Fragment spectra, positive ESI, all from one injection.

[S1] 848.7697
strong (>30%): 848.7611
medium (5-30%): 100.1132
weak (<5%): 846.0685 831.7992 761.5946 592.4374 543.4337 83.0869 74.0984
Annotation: Small ions: 100.1132 C6H14N+, 83.0869 C6H11+. Eluted at 587 s.

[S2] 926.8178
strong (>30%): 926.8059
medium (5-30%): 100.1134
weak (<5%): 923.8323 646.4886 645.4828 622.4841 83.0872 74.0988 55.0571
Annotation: Tentative composition C59H108NO6+. A better scan would help confirm this. Confidence 0.77. Eluted at 595 s.

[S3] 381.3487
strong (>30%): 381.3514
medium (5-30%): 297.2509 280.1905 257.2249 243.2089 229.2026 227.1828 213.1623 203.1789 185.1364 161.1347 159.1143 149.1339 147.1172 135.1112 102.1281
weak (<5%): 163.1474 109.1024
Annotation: Ranked ion formulas (unconfirmed): C23H45N2O2+, score 0.21. Small ions: 149.1339 C11H17+, 147.1172 C11H15+, 109.1024 C8H13+, 102.1281 C6H16N+. Eluted at 647 s.

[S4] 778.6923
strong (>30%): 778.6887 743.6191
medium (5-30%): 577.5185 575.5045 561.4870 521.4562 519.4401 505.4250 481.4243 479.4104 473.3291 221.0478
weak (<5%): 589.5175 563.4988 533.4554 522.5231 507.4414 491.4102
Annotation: Ion formula C48H92NO6+; adduct and structure open. Likely class: Glycerolipids. Confidence 0.92. Eluted at 581 s.
Peak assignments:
479.4104 C30H55O4+
481.4243 C30H57O4+
491.4102 C31H55O4+
505.4250 C32H57O4+
507.4414 C32H59O4+
519.4401 C33H59O4+
521.4562 C33H61O4+
522.5231 C34H68NO2+
533.4554 C34H61O4+
561.4870 C36H65O4+
575.5045 C37H67O4+
577.5185 C37H69O4+
589.5175 C38H69O4+
778.6887 C48H92NO6+ (precursor)

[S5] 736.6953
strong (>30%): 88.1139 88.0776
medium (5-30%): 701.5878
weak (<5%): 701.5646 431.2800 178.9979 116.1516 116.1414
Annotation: Tentative composition C50H90NO2+. A better scan would help confirm this. Eluted at 637 s.

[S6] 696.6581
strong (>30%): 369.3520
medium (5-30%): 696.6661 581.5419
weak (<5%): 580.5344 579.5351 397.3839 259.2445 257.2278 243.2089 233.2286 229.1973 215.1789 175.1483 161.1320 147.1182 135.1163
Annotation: Tentatively the lipid CE 20:1 (C47H82O2, [M+NH4]+). Confidence 0.93. Eluted at 671 s.
Peak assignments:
369.3520 C27H45+
696.6661 C47H86NO2+ (precursor)

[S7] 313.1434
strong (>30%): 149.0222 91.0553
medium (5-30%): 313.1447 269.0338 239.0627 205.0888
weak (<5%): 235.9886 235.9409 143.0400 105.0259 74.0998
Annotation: Ion formula C19H21O4+; adduct and structure open. A better scan would help confirm this. Eluted at 667 s.

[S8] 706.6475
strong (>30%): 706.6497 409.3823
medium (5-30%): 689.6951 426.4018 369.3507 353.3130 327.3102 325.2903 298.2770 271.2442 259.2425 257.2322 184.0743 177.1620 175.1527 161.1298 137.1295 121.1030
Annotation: Likely formula C48H80O2 ([M+NH4]+, ion C48H84NO2+). Confidence 0.79. Eluted at 591 s.
Candidates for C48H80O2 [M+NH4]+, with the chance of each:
CCCCCC=CCC=CCCCCCCCCCC(=O)OC1CCC2(C)C(=CCC3C2CCC2(C)C(C(C)C=CC(C)C(C)C)CCC32)C1: 40%
C=C(C)C1CCC2(C)CCC3(C)C(CCC4C5(C)CCC(OC(=O)CCCCCCCC=CCC=CCCCCC)C(C)(C)C5CCC43C)C12: 6%
SE 28:1/20:3, CCCCCC=CCC=CCC=CCCCCCCC(=O)OC1CCC2(C)C(=CCC3C2CCC2(C)C(C(C)CCC(C)C(C)C)CCC32)C1: 3%
something else: 51%
Peak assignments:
259.2425 C19H31+
271.2442 C20H31+
298.2770 C18H36NO2+
325.2903 C24H37+
369.3507 C27H45+
409.3823 C30H49+
706.6497 C48H84NO2+ (precursor)

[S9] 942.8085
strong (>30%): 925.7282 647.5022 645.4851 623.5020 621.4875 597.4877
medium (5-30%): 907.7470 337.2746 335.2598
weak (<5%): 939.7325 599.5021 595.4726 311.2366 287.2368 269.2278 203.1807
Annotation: Ion formula C57H109NNaO7+; adduct and structure open. Another ion of the same compound would help confirm this. Eluted at 580 s.

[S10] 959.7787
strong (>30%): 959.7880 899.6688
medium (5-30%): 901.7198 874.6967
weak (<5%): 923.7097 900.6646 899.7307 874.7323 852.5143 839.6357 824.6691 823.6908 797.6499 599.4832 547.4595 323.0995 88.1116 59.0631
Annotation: Tentative composition C61H103N2O6+. Another ion of the same compound would help confirm this. Eluted at 590 s.

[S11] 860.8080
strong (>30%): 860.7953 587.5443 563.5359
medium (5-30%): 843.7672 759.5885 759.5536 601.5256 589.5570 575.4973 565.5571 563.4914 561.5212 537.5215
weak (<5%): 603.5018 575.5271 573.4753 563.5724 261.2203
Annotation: Ion formula C55H106NO5+; adduct and structure open. A better scan would help confirm this. Eluted at 646 s.

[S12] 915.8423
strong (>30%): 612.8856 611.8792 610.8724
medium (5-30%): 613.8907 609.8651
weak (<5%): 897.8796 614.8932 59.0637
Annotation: Tentative composition C59H111O6+. Another ion of the same compound would help confirm this. Eluted at 623 s.

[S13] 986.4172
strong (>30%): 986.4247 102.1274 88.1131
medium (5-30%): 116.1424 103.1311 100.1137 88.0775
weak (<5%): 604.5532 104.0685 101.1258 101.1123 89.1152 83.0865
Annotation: Small ions: 102.1274 C6H16N+, 88.1131 C5H14N+, 83.0865 C6H11+. Eluted at 626 s.

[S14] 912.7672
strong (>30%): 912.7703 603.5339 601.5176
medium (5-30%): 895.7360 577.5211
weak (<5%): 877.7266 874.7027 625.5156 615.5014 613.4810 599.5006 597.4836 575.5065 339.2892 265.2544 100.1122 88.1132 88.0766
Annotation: Tentative composition C57H102NO7+. Eluted at 587 s.
Peak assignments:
575.5065 C37H67O4+
577.5211 C37H69O4+
599.5006 C39H67O4+
601.5176 C39H69O4+
603.5339 C39H71O4+
613.4810 C39H65O5+
877.7266 C57H97O6+ (loss of H2O + NH3)
895.7360 C57H99O7+ (loss of NH3)
912.7703 C57H102NO7+ (precursor)

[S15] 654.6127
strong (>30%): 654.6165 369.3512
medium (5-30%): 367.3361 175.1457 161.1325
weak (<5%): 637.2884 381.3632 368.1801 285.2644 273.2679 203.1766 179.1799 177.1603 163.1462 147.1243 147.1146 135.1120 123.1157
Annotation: Tentatively the lipid CE 17:1 (C44H76O2, [M+NH4]+). A better scan would help confirm this. Confidence 0.54. Eluted at 648 s.
Peak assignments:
161.1325 C12H17+
367.3361 C27H43+
369.3512 C27H45+
654.6165 C44H80NO2+ (precursor)

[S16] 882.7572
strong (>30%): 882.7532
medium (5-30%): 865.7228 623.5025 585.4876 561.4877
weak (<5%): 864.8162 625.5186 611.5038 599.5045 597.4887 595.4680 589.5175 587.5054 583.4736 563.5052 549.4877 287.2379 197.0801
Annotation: Tentative composition C56H100NO6+. Confidence 0.75. Eluted at 597 s.
Peak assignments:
197.0801 C10H13O4+
287.2379 C20H31O+
549.4877 C35H65O4+
561.4877 C36H65O4+
563.5052 C36H67O4+
583.4736 C38H63O4+
585.4876 C38H65O4+
587.5054 C38H67O4+
589.5175 C38H69O4+
597.4887 C39H65O4+
599.5045 C39H67O4+
611.5038 C40H67O4+
623.5025 C41H67O4+
625.5186 C41H69O4+
882.7532 C56H100NO6+ (precursor)

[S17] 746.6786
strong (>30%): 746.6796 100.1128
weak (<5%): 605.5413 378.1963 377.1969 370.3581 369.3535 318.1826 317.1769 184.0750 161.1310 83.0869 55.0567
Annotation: Tentative composition C51H88NO2+. Confidence 0.79. Eluted at 627 s.
Peak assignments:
184.0750 C12H10NO+
369.3535 C27H45+
746.6796 C51H88NO2+ (precursor)

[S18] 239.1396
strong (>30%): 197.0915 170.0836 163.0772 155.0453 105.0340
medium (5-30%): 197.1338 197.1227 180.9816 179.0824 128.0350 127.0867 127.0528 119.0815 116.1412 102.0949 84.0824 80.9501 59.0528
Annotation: Small ions: 155.0453 C6H7N2O3+, 128.0350 C5H6NO3+, 119.0815 C4H11N2O2+. Eluted at 665 s.

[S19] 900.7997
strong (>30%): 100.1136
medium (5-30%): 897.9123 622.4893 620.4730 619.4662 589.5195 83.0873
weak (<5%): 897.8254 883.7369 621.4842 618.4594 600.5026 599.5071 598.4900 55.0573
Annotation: Ion formula C57H106NO6+; adduct and structure open. A better scan would help confirm this. Eluted at 590 s.

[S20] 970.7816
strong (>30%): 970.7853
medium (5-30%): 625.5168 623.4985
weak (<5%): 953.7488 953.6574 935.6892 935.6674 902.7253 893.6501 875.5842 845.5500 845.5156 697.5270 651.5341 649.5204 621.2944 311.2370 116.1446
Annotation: Ion formula C63H104NO6+; adduct and structure open. A better scan would help confirm this. Confidence 0.95. Eluted at 606 s.
Peak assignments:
311.2370 C22H31O+
625.5168 C41H69O4+
649.5204 C43H69O4+
651.5341 C43H71O4+
697.5270 C43H71NO6+•
902.7253 C58H96NO6+ (loss of C5H8)
970.7853 C63H104NO6+ (precursor)

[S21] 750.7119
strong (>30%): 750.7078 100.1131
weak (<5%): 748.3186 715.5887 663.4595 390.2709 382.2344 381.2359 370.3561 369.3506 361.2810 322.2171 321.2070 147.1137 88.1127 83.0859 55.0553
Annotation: Small ions: 100.1131 C6H14N+, 88.1127 C5H14N+, 83.0859 C6H11+. Eluted at 653 s.

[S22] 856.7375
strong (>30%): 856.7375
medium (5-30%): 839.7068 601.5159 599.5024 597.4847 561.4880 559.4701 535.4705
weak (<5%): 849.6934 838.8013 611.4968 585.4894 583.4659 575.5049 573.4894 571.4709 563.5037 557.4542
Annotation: Ion formula C54H98NO6+; adduct and structure open. Confidence 1.00. Eluted at 594 s.
Peak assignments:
535.4705 C34H63O4+
557.4542 C36H61O4+
559.4701 C36H63O4+
561.4880 C36H65O4+
563.5037 C36H67O4+
571.4709 C37H63O4+
573.4894 C37H65O4+
575.5049 C37H67O4+
585.4894 C38H65O4+
599.5024 C39H67O4+
856.7375 C54H98NO6+ (precursor)

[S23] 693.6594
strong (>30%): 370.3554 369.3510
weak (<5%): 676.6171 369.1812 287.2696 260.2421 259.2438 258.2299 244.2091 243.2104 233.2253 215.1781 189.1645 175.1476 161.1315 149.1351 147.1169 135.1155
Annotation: Tentative composition C48H85O2+. Eluted at 645 s.

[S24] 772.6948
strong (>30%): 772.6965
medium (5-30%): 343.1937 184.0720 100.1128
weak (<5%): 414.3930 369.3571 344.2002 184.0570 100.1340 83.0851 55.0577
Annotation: Small ions: 100.1128 C6H14N+, 83.0851 C6H11+. Eluted at 632 s.

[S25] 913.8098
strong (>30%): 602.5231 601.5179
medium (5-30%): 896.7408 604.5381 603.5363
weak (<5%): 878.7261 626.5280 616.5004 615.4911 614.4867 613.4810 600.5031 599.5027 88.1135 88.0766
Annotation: Tentative composition C58H106NO6+. The selected precursor is its M+1 isotope peak. Eluted at 585 s.

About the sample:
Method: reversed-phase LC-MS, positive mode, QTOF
Run type: pooled QC
Dataset: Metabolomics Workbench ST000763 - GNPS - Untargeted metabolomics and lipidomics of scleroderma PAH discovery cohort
